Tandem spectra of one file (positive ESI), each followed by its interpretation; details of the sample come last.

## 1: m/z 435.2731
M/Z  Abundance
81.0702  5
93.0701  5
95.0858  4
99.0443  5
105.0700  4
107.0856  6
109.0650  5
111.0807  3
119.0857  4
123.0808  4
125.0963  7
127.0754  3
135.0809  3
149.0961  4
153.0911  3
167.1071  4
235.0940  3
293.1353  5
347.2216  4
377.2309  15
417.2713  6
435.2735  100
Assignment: Ion formula probably C25H39O6+. This scan alone may not settle the call. Estimated probability 0.87. Elutes at 10.2 min.
Fragment ions: 435.2735: precursor | 347.2216: C21H31O4+ loss of C4H8O2 | 167.1071: C10H15O2+ | 153.0911: C9H13O2+ | 149.0961: C10H13O+ | 135.0809: C9H11O+ | 127.0754: C7H11O2+ | 125.0963: C8H13O+ | 123.0808: C8H11O+ | 119.0857: C9H11+ | 111.0807: C7H11O+ | 109.0650: C7H9O+ | 107.0856: C8H11+ | 105.0700: C8H9+ | 99.0443: C5H7O2+ | 95.0858: C7H11+ | 93.0701: C7H9+ | 81.0702: C6H9+

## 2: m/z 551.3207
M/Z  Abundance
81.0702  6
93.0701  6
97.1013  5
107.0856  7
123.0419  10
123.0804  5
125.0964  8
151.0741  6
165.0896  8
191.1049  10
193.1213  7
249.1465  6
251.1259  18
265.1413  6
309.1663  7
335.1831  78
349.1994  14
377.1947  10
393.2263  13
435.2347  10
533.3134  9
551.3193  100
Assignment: Ion formula probably C28H48NaO9+. Estimated probability 0.69. Elutes at 10.4 min.
Fragment ions: 551.3193: precursor | 435.2347: C22H36NaO7+ loss of C6H12O2 | 377.1947: C19H30NaO6+ loss of C9H18O3 | 349.1994: C18H30NaO5+ | 335.1831: C17H28NaO5+ | 265.1413: C13H22NaO4+ | 251.1259: C12H20NaO4+ | 249.1465: C13H22NaO3+ | 191.1049: C10H16NaO2+ | 165.0896: C8H14NaO2+ | 151.0741: C7H12NaO2+ | 125.0964: C8H13O+ | 123.0804: C8H11O+ | 123.0419: C5H8NaO2+ | 107.0856: C8H11+ | 97.1013: C7H13+ | 93.0701: C7H9+ | 81.0702: C6H9+

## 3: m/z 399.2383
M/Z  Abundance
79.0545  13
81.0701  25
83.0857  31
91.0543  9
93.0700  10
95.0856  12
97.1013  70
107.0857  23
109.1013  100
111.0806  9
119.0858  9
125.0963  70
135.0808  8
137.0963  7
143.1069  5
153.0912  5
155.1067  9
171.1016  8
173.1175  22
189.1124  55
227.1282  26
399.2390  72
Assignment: C21H35O7+; most likely C21H34O7 as [M+H]+. No structure assigned. Estimated probability 0.74. Elutes at 10.4 min.
Fragment ions: 399.2390: precursor | 227.1282: C12H19O4+ loss of C9H16O3 | 189.1124: C9H17O4+ | 173.1175: C9H17O3+ | 171.1016: C9H15O3+ | 155.1067: C9H15O2+ | 153.0912: C9H13O2+ | 143.1069: C8H15O2+ | 137.0963: C9H13O+ | 135.0808: C9H11O+ | 125.0963: C8H13O+ | 119.0858: C9H11+ | 111.0806: C7H11O+ | 109.1013: C8H13+ | 107.0857: C8H11+ | 97.1013: C7H13+ | 95.0856: C7H11+ | 93.0700: C7H9+ | 91.0543: C7H7+ | 83.0857: C6H11+ | 81.0701: C6H9+ | 79.0545: C6H7+

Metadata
Organism: Solanum lycopersicum
Mass spectrometer: Q Exactive
Study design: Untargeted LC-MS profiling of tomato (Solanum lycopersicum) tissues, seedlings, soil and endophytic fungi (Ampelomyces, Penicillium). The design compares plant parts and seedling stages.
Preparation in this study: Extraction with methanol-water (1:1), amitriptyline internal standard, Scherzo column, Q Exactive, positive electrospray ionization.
This injection: extract: methanol-water (1:1); method: Scherzo column, positive ESI, Q Exactive; material: Placenta
Title: Tomato Endophyte Positive Mode
Repository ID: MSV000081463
